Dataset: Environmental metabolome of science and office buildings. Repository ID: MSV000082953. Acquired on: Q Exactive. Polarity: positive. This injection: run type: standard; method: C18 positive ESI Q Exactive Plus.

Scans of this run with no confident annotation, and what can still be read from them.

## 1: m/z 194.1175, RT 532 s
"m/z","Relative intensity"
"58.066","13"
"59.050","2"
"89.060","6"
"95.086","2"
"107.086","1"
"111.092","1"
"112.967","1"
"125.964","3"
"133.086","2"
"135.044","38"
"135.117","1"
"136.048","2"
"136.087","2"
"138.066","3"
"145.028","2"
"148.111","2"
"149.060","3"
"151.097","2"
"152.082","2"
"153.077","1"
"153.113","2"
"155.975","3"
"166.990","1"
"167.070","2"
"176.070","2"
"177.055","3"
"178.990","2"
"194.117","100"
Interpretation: Ion formula C11H16NO2+; adduct and structure open. This scan alone may not settle the call.
Peaks:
  m/z 194.117 precursor
  m/z 149.060 C9H9O2+
  m/z 148.111 C10H14N+
  m/z 135.044 C8H7O2+
  m/z 95.086 C7H11+
  m/z 59.050 C3H7O+
  m/z 58.066 C3H8N+

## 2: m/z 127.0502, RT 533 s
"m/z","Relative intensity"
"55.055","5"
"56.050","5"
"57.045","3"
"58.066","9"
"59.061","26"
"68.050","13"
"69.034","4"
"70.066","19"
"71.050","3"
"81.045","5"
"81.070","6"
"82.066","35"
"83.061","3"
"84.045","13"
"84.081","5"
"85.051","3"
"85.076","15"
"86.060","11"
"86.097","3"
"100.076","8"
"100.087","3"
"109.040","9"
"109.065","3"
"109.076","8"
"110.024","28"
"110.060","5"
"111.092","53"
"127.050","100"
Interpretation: Ion C5H7N2O2+, likely [M+H]+ of C5H6N2O2; structure open.

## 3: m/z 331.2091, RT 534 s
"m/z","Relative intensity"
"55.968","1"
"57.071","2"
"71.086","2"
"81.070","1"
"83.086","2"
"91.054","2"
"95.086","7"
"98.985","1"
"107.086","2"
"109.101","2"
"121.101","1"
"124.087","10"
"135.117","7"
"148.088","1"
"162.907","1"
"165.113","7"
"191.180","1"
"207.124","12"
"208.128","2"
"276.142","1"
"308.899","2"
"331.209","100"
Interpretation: Best ion formula, uncertain: C13H27N6O4+. The call may need more than this one scan.
Peaks:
  m/z 331.209 precursor
  m/z 207.124 C10H15N4O+
  m/z 148.088 C8H10N3+
  m/z 124.087 C6H10N3+
  m/z 121.101 C9H13+
  m/z 109.101 C8H13+
  m/z 107.086 C8H11+
  m/z 95.086 C7H11+
  m/z 91.054 C7H7+
  m/z 83.086 C6H11+
  m/z 81.070 C6H9+
  m/z 71.086 C5H11+
  m/z 57.071 C4H9+

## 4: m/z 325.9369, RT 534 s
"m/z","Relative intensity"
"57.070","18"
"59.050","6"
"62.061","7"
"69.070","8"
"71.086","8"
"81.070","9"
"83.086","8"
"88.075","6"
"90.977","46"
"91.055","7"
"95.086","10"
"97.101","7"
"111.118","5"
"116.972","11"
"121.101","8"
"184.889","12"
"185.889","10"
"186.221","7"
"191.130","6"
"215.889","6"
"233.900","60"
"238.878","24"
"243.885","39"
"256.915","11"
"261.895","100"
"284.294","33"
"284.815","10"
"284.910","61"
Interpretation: Reads as inorganic or metal-containing ion.

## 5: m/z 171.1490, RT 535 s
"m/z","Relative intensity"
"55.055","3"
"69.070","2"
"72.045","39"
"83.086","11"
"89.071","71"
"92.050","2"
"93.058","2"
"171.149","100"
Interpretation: Tentatively 3-Cyclohexyl-1,1-dimethylurea, CN(C)C(=O)NC1CCCCC1 or a related isomer (C9H18N2O, [M+H]+).
Peaks:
  m/z 171.149 precursor
  m/z 89.071 C3H9N2O+
  m/z 83.086 C6H11+
  m/z 72.045 C3H6NO+
Possible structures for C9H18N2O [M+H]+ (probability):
  3-Cyclohexyl-1,1-dimethylurea, CN(C)C(=O)NC1CCCCC1, p=0.45
  none of these, p=0.55

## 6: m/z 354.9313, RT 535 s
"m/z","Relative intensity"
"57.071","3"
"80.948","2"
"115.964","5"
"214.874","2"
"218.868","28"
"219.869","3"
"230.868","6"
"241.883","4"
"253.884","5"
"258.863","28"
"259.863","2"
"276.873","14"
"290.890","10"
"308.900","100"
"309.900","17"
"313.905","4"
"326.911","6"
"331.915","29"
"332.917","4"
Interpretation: Reads as inorganic or metal-containing ion.

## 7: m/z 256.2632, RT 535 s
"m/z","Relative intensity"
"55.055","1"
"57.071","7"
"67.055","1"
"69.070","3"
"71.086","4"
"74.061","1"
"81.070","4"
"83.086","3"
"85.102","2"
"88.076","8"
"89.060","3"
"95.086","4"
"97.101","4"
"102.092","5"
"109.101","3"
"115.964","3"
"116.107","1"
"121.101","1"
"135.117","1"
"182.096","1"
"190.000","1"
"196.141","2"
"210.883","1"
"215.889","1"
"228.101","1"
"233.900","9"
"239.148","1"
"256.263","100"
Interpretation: Tentatively Palmitamide, CCCCCCCCCCCCCCCC(N)=O or a related isomer (C16H33NO, [M+H]+).
Peaks:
  m/z 256.263 precursor
  m/z 135.117 C10H15+
  m/z 121.101 C9H13+
  m/z 116.107 C6H14NO+
  m/z 109.101 C8H13+
  m/z 102.092 C5H12NO+
  m/z 97.101 C7H13+
  m/z 95.086 C7H11+
  m/z 88.076 C4H10NO+
  m/z 85.102 C6H13+
  m/z 83.086 C6H11+
  m/z 81.070 C6H9+
  m/z 74.061 C3H8NO+
  m/z 71.086 C5H11+
  m/z 69.070 C5H9+
  m/z 67.055 C5H7+
  m/z 57.071 C4H9+
  m/z 55.055 C4H7+
Possible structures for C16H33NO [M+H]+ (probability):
  Palmitamide, CCCCCCCCCCCCCCCC(N)=O, p=0.54
  none of these, p=0.46

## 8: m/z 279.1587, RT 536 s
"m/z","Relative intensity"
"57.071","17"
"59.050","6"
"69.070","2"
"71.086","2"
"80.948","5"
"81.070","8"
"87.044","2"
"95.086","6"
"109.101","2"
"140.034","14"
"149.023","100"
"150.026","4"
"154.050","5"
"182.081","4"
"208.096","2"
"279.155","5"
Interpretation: Tentatively Dibutyl phthalate, CCCCOC(=O)c1ccccc1C(=O)OCCCC or a related isomer (C16H22O4, [M+H]+).
Peaks:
  m/z 149.023 C8H5O3+
  m/z 95.086 C7H11+
  m/z 81.070 C6H9+
  m/z 59.050 C3H7O+
  m/z 57.071 C4H9+
Possible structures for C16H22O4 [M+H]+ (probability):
  Dibutyl phthalate, CCCCOC(=O)c1ccccc1C(=O)OCCCC, p=0.64
  Diisobutyl phthalate, CC(C)COC(=O)c1ccccc1C(=O)OCC(C)C, p=0.08
  none of these, p=0.28
